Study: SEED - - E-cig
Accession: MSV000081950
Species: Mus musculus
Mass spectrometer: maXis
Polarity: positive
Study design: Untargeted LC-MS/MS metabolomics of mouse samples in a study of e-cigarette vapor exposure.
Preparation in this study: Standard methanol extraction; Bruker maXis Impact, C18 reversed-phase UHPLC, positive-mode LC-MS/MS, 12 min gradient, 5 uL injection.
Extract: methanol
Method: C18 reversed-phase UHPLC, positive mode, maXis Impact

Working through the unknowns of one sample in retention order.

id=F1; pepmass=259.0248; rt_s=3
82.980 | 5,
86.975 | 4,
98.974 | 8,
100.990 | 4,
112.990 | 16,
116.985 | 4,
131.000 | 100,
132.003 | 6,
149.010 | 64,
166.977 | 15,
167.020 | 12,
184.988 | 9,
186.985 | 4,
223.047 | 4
Reads as metal adduct ion.

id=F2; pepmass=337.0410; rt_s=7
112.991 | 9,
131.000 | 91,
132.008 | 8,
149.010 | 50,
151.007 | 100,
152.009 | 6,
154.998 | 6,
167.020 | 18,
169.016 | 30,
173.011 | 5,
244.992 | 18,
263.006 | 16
Reads as metal adduct ion.

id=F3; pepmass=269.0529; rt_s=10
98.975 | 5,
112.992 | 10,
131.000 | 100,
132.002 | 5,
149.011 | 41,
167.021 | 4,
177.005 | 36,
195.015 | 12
Reads as metal adduct ion.

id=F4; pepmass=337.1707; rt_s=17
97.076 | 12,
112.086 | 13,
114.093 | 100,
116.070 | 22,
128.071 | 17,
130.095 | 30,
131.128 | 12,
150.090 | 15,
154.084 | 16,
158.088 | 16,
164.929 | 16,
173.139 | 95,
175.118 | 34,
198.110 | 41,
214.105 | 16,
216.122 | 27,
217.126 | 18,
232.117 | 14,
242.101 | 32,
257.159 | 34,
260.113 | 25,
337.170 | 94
Precursor loses C6H10O5 to 175.118. Ion C12H25N4O7+, likely [M+H]+ of C12H24N4O7; structure open.
Chance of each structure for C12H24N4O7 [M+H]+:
N2-Fructopyranosylarginine, N=C(N)NCCCC(NCC1(O)OCC(O)C(O)C1O)C(=O)O: 17%
NC(N)=NCCCC(NC(C=O)C(O)C(O)C(O)CO)C(=O)O (in silico): 8%
NC(N)=NCCCC(NC1C(O)OC(CO)C(O)C1O)C(=O)O: 7%
NC(N)=NCCCC(NCC(=O)C(O)C(O)C(O)CO)C(=O)O: 6%
other: 62%

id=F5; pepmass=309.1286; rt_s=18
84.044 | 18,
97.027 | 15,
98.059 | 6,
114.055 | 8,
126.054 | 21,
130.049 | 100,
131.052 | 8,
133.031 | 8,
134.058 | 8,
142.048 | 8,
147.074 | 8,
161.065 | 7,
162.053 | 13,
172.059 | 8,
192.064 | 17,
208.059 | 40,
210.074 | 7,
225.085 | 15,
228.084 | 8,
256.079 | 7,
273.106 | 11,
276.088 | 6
Precursor loses 2 H2O to 273.106. [M+H]+ of C11H20N2O8; best candidate, uncertain: NC(=O)CCC(NCC(=O)C(O)C(O)C(O)CO)C(=O)O. Class: Carboxylic acids and derivatives.
Chance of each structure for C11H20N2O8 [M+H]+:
NC(=O)CCC(NCC(=O)C(O)C(O)C(O)CO)C(=O)O: 54%
other: 46%

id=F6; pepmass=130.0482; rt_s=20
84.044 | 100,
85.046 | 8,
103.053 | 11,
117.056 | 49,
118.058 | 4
By mass alone: 84.044 C4H6NO+. No formula scored well. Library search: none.

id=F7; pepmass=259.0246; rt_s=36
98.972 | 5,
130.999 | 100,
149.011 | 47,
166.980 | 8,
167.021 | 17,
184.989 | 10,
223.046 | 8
Reads as metal adduct ion.

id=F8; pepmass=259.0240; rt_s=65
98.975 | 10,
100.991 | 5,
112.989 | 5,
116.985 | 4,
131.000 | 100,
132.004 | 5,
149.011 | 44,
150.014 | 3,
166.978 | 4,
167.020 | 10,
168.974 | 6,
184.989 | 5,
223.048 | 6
Reads as metal adduct ion.

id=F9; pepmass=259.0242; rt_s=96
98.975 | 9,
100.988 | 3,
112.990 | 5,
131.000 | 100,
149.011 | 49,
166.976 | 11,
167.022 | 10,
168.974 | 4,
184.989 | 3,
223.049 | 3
Reads as metal adduct ion.

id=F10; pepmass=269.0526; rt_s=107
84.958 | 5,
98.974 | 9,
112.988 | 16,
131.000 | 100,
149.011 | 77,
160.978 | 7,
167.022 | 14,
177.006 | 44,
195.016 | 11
Reads as metal adduct ion.

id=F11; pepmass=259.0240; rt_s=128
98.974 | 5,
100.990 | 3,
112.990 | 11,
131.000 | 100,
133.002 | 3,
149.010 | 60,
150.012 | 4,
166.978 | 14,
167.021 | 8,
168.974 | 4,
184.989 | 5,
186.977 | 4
Reads as metal adduct ion.

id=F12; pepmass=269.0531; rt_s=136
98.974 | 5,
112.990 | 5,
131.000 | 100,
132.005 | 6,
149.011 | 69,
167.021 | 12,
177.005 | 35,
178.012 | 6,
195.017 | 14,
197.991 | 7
Reads as metal adduct ion.

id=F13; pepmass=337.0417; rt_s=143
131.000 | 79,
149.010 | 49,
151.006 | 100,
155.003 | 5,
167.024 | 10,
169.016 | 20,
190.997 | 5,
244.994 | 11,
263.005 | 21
Reads as metal adduct ion.

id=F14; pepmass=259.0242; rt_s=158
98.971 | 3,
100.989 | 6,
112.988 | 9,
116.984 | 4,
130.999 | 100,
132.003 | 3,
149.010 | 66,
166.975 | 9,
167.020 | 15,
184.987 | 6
Reads as metal adduct ion.

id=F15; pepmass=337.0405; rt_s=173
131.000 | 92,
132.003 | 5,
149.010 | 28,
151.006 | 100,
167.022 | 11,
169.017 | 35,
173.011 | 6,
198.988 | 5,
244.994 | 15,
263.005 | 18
Reads as metal adduct ion.

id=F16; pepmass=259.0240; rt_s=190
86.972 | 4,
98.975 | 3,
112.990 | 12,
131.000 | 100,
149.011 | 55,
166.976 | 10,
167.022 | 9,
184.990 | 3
Reads as metal adduct ion.

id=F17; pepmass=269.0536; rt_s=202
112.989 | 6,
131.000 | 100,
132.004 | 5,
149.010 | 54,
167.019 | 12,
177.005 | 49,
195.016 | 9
Reads as metal adduct ion.

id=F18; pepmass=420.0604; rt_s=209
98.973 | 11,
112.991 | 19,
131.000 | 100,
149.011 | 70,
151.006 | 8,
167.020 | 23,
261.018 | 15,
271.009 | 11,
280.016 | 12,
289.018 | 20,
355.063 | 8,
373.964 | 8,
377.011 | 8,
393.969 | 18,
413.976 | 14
No formula scored well. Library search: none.

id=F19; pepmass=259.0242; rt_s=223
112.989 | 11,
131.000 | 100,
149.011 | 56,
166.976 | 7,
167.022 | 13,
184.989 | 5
Reads as metal adduct ion.

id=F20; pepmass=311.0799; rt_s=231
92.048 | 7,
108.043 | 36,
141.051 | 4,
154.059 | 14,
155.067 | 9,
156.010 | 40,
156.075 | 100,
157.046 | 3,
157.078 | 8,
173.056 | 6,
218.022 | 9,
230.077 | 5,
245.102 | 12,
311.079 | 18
[M+H]+ of C12H14N4O4S, probably Sulfadimethoxine, COc1cc(NS(=O)(=O)c2ccc(N)cc2)nc(OC)n1. Class: Benzene and substituted derivatives.
Chance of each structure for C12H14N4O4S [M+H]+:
Sulfadimethoxine, COc1cc(NS(=O)(=O)c2ccc(N)cc2)nc(OC)n1: 79%
sulphamoprine, COc1cc(OC)nc(NS(=O)(=O)c2ccc(N)cc2)n1: 9%
Sulfadoxine, COc1ncnc(NS(=O)(=O)c2ccc(N)cc2)c1OC: 5%
other: 7%

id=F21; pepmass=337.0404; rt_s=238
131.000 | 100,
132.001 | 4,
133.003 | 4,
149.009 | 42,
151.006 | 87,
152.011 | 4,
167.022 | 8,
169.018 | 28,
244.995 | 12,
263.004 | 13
Reads as metal adduct ion.

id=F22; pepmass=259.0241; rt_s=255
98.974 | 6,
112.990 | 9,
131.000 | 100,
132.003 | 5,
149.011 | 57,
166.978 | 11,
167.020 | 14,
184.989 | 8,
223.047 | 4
Reads as metal adduct ion.
